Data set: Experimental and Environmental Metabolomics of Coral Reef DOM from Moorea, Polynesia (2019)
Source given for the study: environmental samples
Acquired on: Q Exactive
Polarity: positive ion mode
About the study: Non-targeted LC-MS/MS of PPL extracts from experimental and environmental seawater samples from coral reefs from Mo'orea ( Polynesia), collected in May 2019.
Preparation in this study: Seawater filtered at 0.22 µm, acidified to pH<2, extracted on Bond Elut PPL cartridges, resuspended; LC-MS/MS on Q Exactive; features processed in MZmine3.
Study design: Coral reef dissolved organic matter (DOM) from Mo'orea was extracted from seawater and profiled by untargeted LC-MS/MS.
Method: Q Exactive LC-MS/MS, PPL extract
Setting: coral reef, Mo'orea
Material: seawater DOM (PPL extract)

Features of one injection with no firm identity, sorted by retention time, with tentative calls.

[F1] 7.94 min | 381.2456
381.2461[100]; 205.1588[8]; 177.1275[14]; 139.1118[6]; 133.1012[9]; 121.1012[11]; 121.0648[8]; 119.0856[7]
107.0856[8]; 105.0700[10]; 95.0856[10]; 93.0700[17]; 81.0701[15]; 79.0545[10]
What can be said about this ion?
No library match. Candidate ion formulas, none certain: C22H37O3S+ 0.53. Under C22H37O3S+: peaks explained: 205.1588 C14H21O+, 177.1275 C12H17O+, 139.1118 C9H15O+, 133.1012 C10H13+, 121.1012 C9H13+, 121.0648 C8H9O+, 119.0856 C9H11+, 107.0856 C8H11+, 105.0700 C8H9+, 95.0856 C7H11+, 93.0700 C7H9+, 81.0701 C6H9+, 79.0545 C6H7+.

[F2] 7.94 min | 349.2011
349.2005[100] precursor; 332.1571[48]; 331.1909[90] C20H27O4+ loss of H2O; 331.1541[62]; 313.1801[48] C20H25O3+ loss of 2 H2O; 285.1850[53] C19H25O2+ loss of CH2O2 + H2O; 271.1332[54] C17H19O3+ loss of C3H10O2; 243.1384[48] C16H19O2+
229.1228[48] C15H17O2+; 157.1014[45] C12H13+; 123.0807[41] C8H11O+; 119.0855[45] C9H11+; 109.0651[41] C7H9O+; 107.0856[41] C8H11+
Annotation?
Ion C20H29O5+, likely [M+H]+ of C20H28O5; structure open.

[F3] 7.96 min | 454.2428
437.1715[54]; 419.2126[100]; 419.1666[57]; 405.2013[57]; 405.1474[74]; 401.1974[55] C23H29O6+ loss of 2 H2O + NH3; 387.1841[73]; 373.2019[52] C22H29O5+ loss of CH7NO3
359.1859[67] C21H27O5+ loss of C2H9NO3; 359.1490[59] C20H23O6+ loss of C3H13NO2; 341.1749[66] C21H25O4+; 327.1598[50] C20H23O4+; 313.1437[49]; 99.0442[48] C5H7O2+
Best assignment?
Ion formula C23H36NO8+; adduct and structure open.

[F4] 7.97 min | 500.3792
483.3525[8] C24H51O9+ loss of NH3; 433.1871[4]; 405.1967[4]; 373.1648[4]; 291.2169[5]; 233.1749[20] C12H25O4+; 175.1331[49] C9H19O3+; 117.0911[100] C6H13O2+
115.0755[20] C6H11O2+; 109.0649[4]; 107.0857[4] C8H11+; 101.0964[4]; 99.0805[6] C6H11O+; 97.0649[5] C6H9O+
Which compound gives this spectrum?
[M+NH4]+ of C24H50O9, probably PPG (8), CC(O)COC(C)COC(C)COC(C)COC(C)COC(C)COC(C)COC(C)CO. Class: Organooxygen compounds.
Chance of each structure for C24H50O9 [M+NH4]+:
- PPG (8), CC(O)COC(C)COC(C)COC(C)COC(C)COC(C)COC(C)COC(C)CO (73%)
- OCCCOCCCOCCCOCCCOCCCOCCCOCCCOCCCO (5%)
- CC(O)COC(C)COC(C)COC(C)COCC(C)OCC(C)OCC(C)OCC(C)O (4%)
- none of these (18%)

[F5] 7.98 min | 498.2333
463.1868[54]; 449.1767[100]; 431.1637[64]; 403.1734[59]; 385.1610[45]; 343.1547[46]; 123.0804[51] C8H11O+; 115.0754[48] C6H11O2+
109.0649[50] C7H9O+; 107.0855[49] C8H11+; 99.0441[45] C5H7O2+; 95.0492[45] C6H7O+; 93.0701[47] C7H9+; 83.0494[45] C5H7O+
What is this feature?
Ion C24H36NO10+, likely [M+NH4]+ of C24H32O10; structure open.

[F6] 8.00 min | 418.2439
369.1542[2]; 326.1968[6] C17H28NO5+ loss of C3H8O3; 294.1704[10]; 256.1912[2]; 238.1805[13] C14H24NO2+; 224.1648[100] C13H22NO2+; 206.1542[42] C13H20NO+; 201.1119[5] C10H17O4+
195.1380[5] C12H19O2+; 164.1071[6] C10H14NO+; 129.0547[4]; 111.0441[3]; 103.0390[6] C4H7O3+
Which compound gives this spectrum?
Tentative composition C20H36NO8+.

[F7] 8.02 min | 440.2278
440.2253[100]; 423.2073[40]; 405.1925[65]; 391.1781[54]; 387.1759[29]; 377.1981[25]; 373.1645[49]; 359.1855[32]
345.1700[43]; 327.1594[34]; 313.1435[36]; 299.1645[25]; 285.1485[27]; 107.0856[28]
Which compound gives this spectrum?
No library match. Formula: undetermined. Fragments with one fitting formula: 107.0856 C8H11+.

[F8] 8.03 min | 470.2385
435.2020[73] C23H31O8+ loss of H2O + NH3; 421.1916[67]; 418.9958[100]; 403.1764[69] C22H27O7+ loss of CH9NO2; 375.1814[53] C21H27O6+ loss of C2H9NO3; 357.1700[52] C21H25O5+; 343.1543[63] C20H23O5+; 315.1597[45]
301.1438[42]; 123.0807[44] C8H11O+; 109.0650[46] C7H9O+; 107.0858[45] C8H11+; 99.0442[44] C5H7O2+; 89.0599[49] C4H9O2+
Annotation?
Ion C23H36NO9+, likely [M+NH4]+ of C23H32O9; structure open.

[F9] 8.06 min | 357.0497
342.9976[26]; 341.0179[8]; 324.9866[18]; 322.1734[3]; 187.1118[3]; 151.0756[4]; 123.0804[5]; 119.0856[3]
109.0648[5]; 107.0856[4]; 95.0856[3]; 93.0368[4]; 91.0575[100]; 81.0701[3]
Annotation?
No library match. Candidate ion formulas, none certain: C15H18ClN2O2S2+ 0.71; C12H13N4O7S+ 0.11. If right, neutral C15H17ClN2O2S2, [M+H]+. Under C15H18ClN2O2S2+: main product ions: 341.0179 C14H14ClN2O2S2+, 123.0804 C8H11O+, 109.0648 C7H9O+, 107.0856 C8H11+, 91.0575 C4H11S+.

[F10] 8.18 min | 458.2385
423.2068[61]; 409.1945[83]; 409.1481[63]; 391.1773[100]; 363.1814[56] C20H27O6+ loss of C2H9NO3; 363.1436[56] C19H23O7+ loss of C3H13NO2; 359.1494[61] C20H23O6+ loss of C2H13NO3; 349.1656[56] C19H25O6+
345.1702[59] C20H25O5+; 331.1548[77] C19H23O5+; 313.1443[65] C19H21O4+; 123.0806[67] C8H11O+; 119.0856[59] C9H11+; 109.0650[56] C7H9O+
What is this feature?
Ion C22H36NO9+, likely [M+NH4]+ of C22H32O9; structure open.

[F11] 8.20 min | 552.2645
431.1921[3]; 363.1651[7] C16H27O9+; 345.1552[13] C16H25O8+; 277.1280[10] C12H21O7+; 259.1177[28] C12H19O6+; 241.1065[12] C12H17O5+; 191.0917[13] C8H15O5+; 173.0813[23] C8H13O4+
155.0705[100] C8H11O3+; 109.0649[3]; 105.0548[6] C4H9O3+; 99.0443[4]; 89.0598[3]; 87.0442[41] C4H7O2+
Which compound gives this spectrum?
[M+NH4]+ of C24H38O13, probably CC(O)CC(=O)OC(C)CC(=O)OC(C)CC(=O)OC(C)CC(=O)OC(C)CC(=O)OC(C)CC(=O)O. Class: Carboxylic acids and derivatives.
Chance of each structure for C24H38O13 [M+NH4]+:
- CC(O)CC(=O)OC(C)CC(=O)OC(C)CC(=O)OC(C)CC(=O)OC(C)CC(=O)OC(C)CC(=O)O (75%)
- none of these (25%)

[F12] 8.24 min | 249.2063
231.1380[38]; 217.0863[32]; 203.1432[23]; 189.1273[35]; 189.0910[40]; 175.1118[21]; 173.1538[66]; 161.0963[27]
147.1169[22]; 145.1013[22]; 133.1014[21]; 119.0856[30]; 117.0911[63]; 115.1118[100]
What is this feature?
Ion C13H29O4+, likely [M+H]+ of C13H28O4; structure open.

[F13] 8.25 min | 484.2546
449.2231[100]; 435.2142[54]; 431.2038[78]; 417.1961[82]; 389.2012[62]; 371.1862[52] C22H27O5+; 357.1704[50] C21H25O5+; 135.0806[59] C9H11O+
123.0807[55] C8H11O+; 119.0854[53] C9H11+; 109.0649[55] C7H9O+; 107.0855[53] C8H11+; 95.0855[52] C7H11+; 95.0493[55] C6H7O+
What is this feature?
Ion C24H38NO9+, likely [M+NH4]+ of C24H34O9; structure open.

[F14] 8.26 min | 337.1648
337.1653[100] precursor; 319.1917[63]; 319.1549[49] C18H23O5+ loss of H2O; 305.1398[54]; 259.1341[68] C16H19O3+ loss of C2H6O3; 245.1177[50] C15H17O3+ loss of C3H8O3; 217.1227[49] C14H17O2+; 199.1118[51] C14H15O+
171.1168[52] C13H15+; 123.0805[59] C8H11O+; 119.0855[52] C9H11+; 109.0649[52] C7H9O+; 107.0855[47] C8H11+; 83.0494[56] C5H7O+
What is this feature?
Ion C18H25O6+, likely [M+H]+ of C18H24O6; structure open.

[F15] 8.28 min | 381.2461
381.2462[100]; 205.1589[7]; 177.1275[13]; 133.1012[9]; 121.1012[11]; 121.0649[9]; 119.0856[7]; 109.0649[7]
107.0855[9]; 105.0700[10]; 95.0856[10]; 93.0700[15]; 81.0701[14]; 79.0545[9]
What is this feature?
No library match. Candidate ion formulas, none certain: C22H37O3S+ 0.53. Under C22H37O3S+: assigned ions: 205.1589 C14H21O+, 177.1275 C12H17O+, 133.1012 C10H13+, 121.1012 C9H13+, 121.0649 C8H9O+, 119.0856 C9H11+, 109.0649 C7H9O+, 107.0855 C8H11+, 105.0700 C8H9+, 95.0856 C7H11+, 93.0700 C7H9+, 81.0701 C6H9+, 79.0545 C6H7+.

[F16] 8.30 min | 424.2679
424.2737[2]; 407.2470[6]; 389.1962[2]; 219.1745[100] C15H23O+; 206.1006[18]; 203.1433[4]; 201.0743[3]; 189.0741[24] C6H14NaO5+
146.0601[3]; 144.0809[4]; 130.0652[7] C9H8N+
What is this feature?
Tentative composition C21H39NNaO6+. Another ion of the same compound would help confirm this.

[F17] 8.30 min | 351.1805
351.1789[100] precursor; 333.2068[83]; 333.1700[56] C19H25O5+ loss of H2O; 301.1803[81]; 283.1698[64]; 273.1491[48] C17H21O3+ loss of C2H6O3; 217.1223[39] C14H17O2+; 213.1280[39] C15H17O+
171.1168[39] C13H15+; 145.1013[47] C11H13+; 123.0806[50] C8H11O+; 119.0856[39] C9H11+; 107.0855[47] C8H11+; 95.0856[39] C7H11+
Annotation?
Ion C19H27O6+, likely [M+H]+ of C19H26O6; structure open.

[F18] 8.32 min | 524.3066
489.2004[5]; 429.1886[4]; 401.2177[5]; 259.1539[10] C13H23O5+; 215.1282[8] C11H19O4+; 143.1068[7] C8H15O2+; 143.0705[4] C7H11O3+; 133.1012[5] C10H13+
107.0856[5] C8H11+; 99.0806[11] C6H11O+; 99.0442[100] C5H7O2+; 93.0701[4] C7H9+; 89.0598[9] C4H9O2+; 81.0701[11] C6H9+
Annotation?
Ion C24H46NO11+, likely [M+NH4]+ of C24H42O11; structure open.

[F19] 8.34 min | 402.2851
402.2846[32] precursor; 354.2644[23] C20H36NO4+ loss of CH4O2; 353.1597[28]; 335.1493[26]; 307.1544[22]; 275.1280[24]; 174.1491[100] C9H20NO2+; 170.1177[51] C9H16NO2+
156.1384[22] C9H18NO+; 145.0860[91] C7H13O3+; 139.1119[38] C9H15O+; 121.1012[24] C9H13+; 99.0805[53] C6H11O+; 81.0701[37] C6H9+
Best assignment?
Ion C21H40NO6+, likely [M+H]+ of C21H39NO6; structure open.

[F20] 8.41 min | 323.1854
323.1857[76] precursor; 305.2585[58]; 305.1747[100] C18H25O4+ loss of H2O; 273.1483[54] C17H21O3+ loss of CH6O2; 261.1852[83] C17H25O2+ loss of CH2O3; 245.1537[54] C16H21O2+ loss of C2H6O3; 245.1172[40] C15H17O3+ loss of C3H10O2; 187.1118[57] C13H15O+
159.1169[44] C12H15+; 157.1013[43] C12H13+; 133.1013[44] C10H13+; 123.0805[48] C8H11O+; 119.0856[39] C9H11+; 107.0855[48] C8H11+
Which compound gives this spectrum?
Ion C18H27O5+, likely [M+H]+ of C18H26O5; structure open.

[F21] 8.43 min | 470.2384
421.1889[44]; 418.9955[100]; 403.1730[46]; 375.1803[37] C21H27O6+ loss of C2H9NO3; 371.1483[25] C21H23O6+ loss of C2H13NO3; 357.1696[30] C21H25O5+; 343.1544[38] C20H23O5+; 329.1383[27]
283.1328[25]; 123.0805[60] C8H11O+; 109.1012[25] C8H13+; 109.0649[27] C7H9O+; 107.0856[29] C8H11+; 95.0855[26] C7H11+
Identity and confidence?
Ion C23H36NO9+, likely [M+NH4]+ of C23H32O9; structure open.

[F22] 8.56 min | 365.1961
365.1965[60] precursor; 347.1867[52] C20H27O5+ loss of H2O; 333.1714[34]; 315.1601[35] C19H23O4+ loss of CH6O2; 287.1654[44] C18H23O3+ loss of C2H6O3; 269.1547[35] C18H21O2+ loss of C2H8O4; 174.1277[100]; 159.1167[36] C12H15+
135.0804[33] C9H11O+; 123.0804[49] C8H11O+; 121.1013[34] C9H13+; 119.0856[36] C9H11+; 109.0648[32] C7H9O+; 107.0856[40] C8H11+
What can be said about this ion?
Ion C20H29O6+, likely [M+H]+ of C20H28O6; structure open.

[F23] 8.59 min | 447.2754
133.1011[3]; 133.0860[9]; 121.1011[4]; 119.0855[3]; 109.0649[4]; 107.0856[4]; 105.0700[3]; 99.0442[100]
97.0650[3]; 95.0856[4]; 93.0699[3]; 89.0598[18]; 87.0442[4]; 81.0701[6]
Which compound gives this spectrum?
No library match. Candidate ion formulas, none certain: C27H35N4O2+ 0.43; C26H39O6+ 0.18. Fragments with one fitting formula: 133.0860 C6H13O3+, 99.0442 C5H7O2+, 89.0598 C4H9O2+, 81.0701 C6H9+. Possible markers: 89.0598 (polyethylene glycol unit).

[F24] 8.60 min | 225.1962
225.1963[100] precursor; 207.1377[1]; 193.1226[2]; 165.1277[1]; 165.0911[4]; 149.0598[2]; 147.1169[2] C11H15+ loss of C2H10N2O; 143.1180[8] C7H15N2O+ loss of C6H10
133.1013[1]; 121.1012[1]; 109.1013[1]; 100.1121[37] C6H14N+; 97.0649[2] C6H9O+; 83.0857[5] C6H11+
What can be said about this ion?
[M+H]+ of C13H24N2O, probably Dicyclohexylurea, O=C(NC1CCCCC1)NC1CCCCC1. Class: Organic carbonic acids and derivatives.
Chance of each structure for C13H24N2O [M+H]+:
- Dicyclohexylurea, O=C(NC1CCCCC1)NC1CCCCC1 (71%)
- none of these (29%)

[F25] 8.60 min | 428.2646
379.1751[19]; 361.1645[15]; 197.1172[62] C11H17O3+; 165.0912[100] C10H13O2+; 161.0963[15] C11H13O+; 157.0861[21] C8H13O3+; 139.1118[14] C9H15O+; 125.0597[14] C7H9O2+
123.0804[20] C8H11O+; 109.0649[27] C7H9O+; 107.0856[16] C8H11+; 95.0856[21] C7H11+; 95.0492[29] C6H7O+; 83.0493[29] C5H7O+
What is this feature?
Ion C22H38NO7+, likely [M+H]+ of C22H37NO7; structure open.

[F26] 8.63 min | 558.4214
541.3937[4]; 291.2169[4]; 233.1749[19] C12H25O4+; 175.1330[43] C9H19O3+; 157.1221[2]; 135.0805[2]; 117.0911[100] C6H13O2+; 115.0754[17] C6H11O2+
101.0962[4]; 99.0805[6] C6H11O+; 99.0441[3]; 97.0649[4] C6H9O+; 95.0492[2]; 81.0702[2]
Identity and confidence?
Tentatively PPG (9), CC(O)COC(C)COC(C)COC(C)COC(C)COC(C)COC(C)COC(C)COC(C)CO (C27H56O10, [M+NH4]+). Class: Organooxygen compounds.
Chance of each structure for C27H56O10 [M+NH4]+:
- PPG (9), CC(O)COC(C)COC(C)COC(C)COC(C)COC(C)COC(C)COC(C)COC(C)CO (66%)
- none of these (34%)

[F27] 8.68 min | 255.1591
227.1277[7] C12H19O4+ loss of C2H4; 195.1378[4]; 195.1016[27] C11H15O3+ loss of C3H8O; 181.0860[2]; 177.0910[3]; 167.1067[9] C10H15O2+ loss of C4H8O2; 163.0754[72]; 151.1117[2]
135.0804[100] C9H11O+; 107.0855[47] C8H11+; 79.0544[2]
Best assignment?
Ion C14H23O4+, likely [M+H]+ of C14H22O4; structure open.

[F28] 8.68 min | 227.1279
227.1273[3] precursor; 209.1656[30]; 195.1017[14] C11H15O3+ loss of CH4O; 177.0910[3]; 167.1068[5] C10H15O2+ loss of C2H4O2; 163.0754[42] C10H11O2+ loss of C2H8O2; 149.0961[4]; 135.0805[78] C9H11O+ loss of C3H8O3
121.1012[4] C9H13+; 109.1013[3]; 107.0856[38] C8H11+; 100.1121[100]; 93.0699[3]; 83.0857[5] C6H11+
Best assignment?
Ion C12H19O4+, likely [M+H]+ of C12H18O4; structure open.

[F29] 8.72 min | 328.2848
311.1854[3]; 293.1751[3]; 293.1389[2]; 279.1232[2]; 233.1177[3]; 186.1490[100] C10H20NO2+; 154.1228[31] C9H16NO+; 142.1592[86] C9H20N+
137.0962[3]; 128.1435[2]; 119.0857[3]; 109.1013[8] C8H13+; 95.0855[3]; 83.0857[3]
Identity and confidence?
Tentative composition C19H38NO3+.
